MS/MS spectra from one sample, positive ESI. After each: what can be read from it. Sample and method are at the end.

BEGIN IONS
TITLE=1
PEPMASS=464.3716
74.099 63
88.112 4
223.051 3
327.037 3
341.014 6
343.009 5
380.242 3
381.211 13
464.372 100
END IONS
Best ion formula, uncertain: C28H50NO4+. A better scan would help confirm this. Retention 531 s.

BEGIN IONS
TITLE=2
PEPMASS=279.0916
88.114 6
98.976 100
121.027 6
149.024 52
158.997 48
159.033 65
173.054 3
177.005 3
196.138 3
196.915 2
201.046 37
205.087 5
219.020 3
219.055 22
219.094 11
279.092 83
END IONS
Ion formula C18H16OP+; adduct and structure open. Much of the strong signal is not assigned to this ion. Retention 524 s.

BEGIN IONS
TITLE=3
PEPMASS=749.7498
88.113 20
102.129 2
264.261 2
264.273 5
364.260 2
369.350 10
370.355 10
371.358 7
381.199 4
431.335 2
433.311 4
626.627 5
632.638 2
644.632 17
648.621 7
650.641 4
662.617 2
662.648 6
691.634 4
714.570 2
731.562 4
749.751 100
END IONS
Best ion formula, uncertain: C48H97N2O3+. A better scan would help confirm this. Retention 518 s.

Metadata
Run type: pooled QC
Method: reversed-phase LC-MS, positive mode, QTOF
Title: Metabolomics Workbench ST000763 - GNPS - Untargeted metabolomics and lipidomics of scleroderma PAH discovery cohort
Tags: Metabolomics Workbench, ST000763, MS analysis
